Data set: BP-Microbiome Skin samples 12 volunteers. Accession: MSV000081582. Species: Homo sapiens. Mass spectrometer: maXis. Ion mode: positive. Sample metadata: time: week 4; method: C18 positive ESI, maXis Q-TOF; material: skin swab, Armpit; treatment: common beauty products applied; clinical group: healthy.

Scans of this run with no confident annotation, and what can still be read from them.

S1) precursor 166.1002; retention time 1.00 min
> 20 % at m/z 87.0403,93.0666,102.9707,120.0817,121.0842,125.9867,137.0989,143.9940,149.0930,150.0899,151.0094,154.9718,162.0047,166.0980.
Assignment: Small ions: 120.0817 C8H10N+. Formula: undetermined. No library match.

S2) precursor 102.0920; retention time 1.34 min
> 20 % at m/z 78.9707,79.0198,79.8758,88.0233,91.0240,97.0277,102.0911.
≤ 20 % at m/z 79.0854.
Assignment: Ion formula probably C5H12NO+. This scan alone may not settle the call. Much of the strong signal is not assigned to this ion.

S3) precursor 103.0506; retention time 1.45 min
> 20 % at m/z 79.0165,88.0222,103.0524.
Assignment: Ion formula probably C3H7N2O2+. This scan alone may not settle the call.

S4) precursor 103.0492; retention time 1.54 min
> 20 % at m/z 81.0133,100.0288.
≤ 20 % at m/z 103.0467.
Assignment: Ion formula probably C3H7N2O2+. This scan alone may not settle the call. Much of the strong signal is not assigned to this ion.

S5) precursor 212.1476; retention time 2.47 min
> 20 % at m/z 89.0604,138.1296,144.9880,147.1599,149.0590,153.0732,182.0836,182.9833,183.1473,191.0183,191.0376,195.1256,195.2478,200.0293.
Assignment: Mass differences fit C3H9N to 153.0732. Small ions: 147.1599 C6H19N4+. Formula: undetermined. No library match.

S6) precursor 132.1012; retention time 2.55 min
> 20 % at m/z 86.0967 [C5H12N+ (loss of CH2O2)],132.1024 [C6H14NO2+ precursor].
≤ 20 % at m/z 85.9882,87.0997,100.0129,109.0261,113.9640,130.0872.
Assignment: Tentatively Leucine, CC(C)CC(N)C(=O)O or a related isomer (C6H13NO2, [M+H]+). Likely class: Carboxylic acids and derivatives. This scan alone may not settle the call. Estimated probability 0.57.
Chance of each structure for C6H13NO2 [M+H]+: 0.57 Leucine, CC(C)CC(N)C(=O)O | 0.06 Isoleucine, CCC(C)C(N)C(=O)O | 0.37 not listed

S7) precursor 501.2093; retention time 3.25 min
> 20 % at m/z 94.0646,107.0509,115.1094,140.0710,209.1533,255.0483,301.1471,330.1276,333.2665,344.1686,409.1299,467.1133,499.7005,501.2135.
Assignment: Ion formula probably C25H34NaO9+. Another ion of the same compound would help confirm this. Much of the strong signal is not assigned to this ion.

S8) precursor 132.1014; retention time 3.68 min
> 20 % at m/z 86.0963 [C5H12N+ (loss of CH2O2)],132.1019 [C6H14NO2+ precursor].
≤ 20 % at m/z 83.0551,87.1002,88.0241,103.0959,116.9702.
Assignment: Tentatively Leucine, CC(C)CC(N)C(=O)O or a related isomer (C6H13NO2, [M+H]+). This scan alone may not settle the call. Estimated probability 0.56.
Chance of each structure for C6H13NO2 [M+H]+: 0.56 Leucine, CC(C)CC(N)C(=O)O | 0.08 Isoleucine, CCC(C)C(N)C(=O)O | 0.36 not listed

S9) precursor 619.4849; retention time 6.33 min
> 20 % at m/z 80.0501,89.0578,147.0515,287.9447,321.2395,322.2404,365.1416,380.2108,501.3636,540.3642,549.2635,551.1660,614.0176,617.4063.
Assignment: Ion formula probably C36H68NaO6+. Another ion of the same compound would help confirm this. Much of the strong signal is not assigned to this ion.

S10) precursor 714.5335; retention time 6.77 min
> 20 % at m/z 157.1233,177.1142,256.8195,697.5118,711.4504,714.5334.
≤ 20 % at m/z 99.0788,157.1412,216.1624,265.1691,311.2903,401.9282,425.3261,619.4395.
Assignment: Ion formula probably C36H76NO12+. Another ion of the same compound would help confirm this. Much of the strong signal is not assigned to this ion.

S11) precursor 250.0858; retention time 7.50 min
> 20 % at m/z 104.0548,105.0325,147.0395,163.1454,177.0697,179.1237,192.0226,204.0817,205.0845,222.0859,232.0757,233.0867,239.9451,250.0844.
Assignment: Ion formula probably C16H12NO2+. Possibly formed in the source. Much of the strong signal is not assigned to this ion.

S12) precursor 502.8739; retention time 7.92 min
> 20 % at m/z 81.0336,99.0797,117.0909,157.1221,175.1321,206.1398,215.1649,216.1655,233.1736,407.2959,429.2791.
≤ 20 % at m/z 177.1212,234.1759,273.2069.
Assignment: Formula: undetermined. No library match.

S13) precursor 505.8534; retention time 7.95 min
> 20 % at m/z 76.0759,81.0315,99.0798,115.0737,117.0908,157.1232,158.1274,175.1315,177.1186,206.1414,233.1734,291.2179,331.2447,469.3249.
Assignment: Small ions: 157.1232 C9H17O2+, 76.0759 C3H10NO+. Formula: undetermined. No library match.

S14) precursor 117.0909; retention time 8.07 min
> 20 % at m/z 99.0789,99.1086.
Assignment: Ion formula probably C6H13O2+. Possibly formed in the source.

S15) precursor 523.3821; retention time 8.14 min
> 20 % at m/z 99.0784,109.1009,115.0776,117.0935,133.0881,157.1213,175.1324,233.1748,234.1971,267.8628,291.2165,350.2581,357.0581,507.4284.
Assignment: Ion formula probably C27H55O9+. This scan alone may not settle the call. Much of the strong signal is not assigned to this ion.

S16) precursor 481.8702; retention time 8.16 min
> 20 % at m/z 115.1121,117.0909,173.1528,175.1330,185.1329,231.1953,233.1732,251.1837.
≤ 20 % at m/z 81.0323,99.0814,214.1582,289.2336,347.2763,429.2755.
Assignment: Small ions: 99.0814 C6H11O+. Formula: undetermined. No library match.

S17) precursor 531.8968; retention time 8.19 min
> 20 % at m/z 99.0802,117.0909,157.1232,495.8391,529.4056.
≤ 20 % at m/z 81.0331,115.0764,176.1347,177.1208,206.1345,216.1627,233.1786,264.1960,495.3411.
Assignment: Small ions: 157.1232 C9H17O2+, 115.0764 C6H11O2+. Formula: undetermined. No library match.

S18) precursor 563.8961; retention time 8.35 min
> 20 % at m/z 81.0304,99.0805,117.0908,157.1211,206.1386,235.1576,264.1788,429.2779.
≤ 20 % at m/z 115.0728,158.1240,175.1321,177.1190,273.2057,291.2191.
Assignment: Formula: undetermined. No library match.

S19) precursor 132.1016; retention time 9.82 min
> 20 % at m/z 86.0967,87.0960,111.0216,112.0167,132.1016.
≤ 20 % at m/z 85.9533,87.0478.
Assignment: The ion is C6H14NO2+. This scan alone may not settle the call.
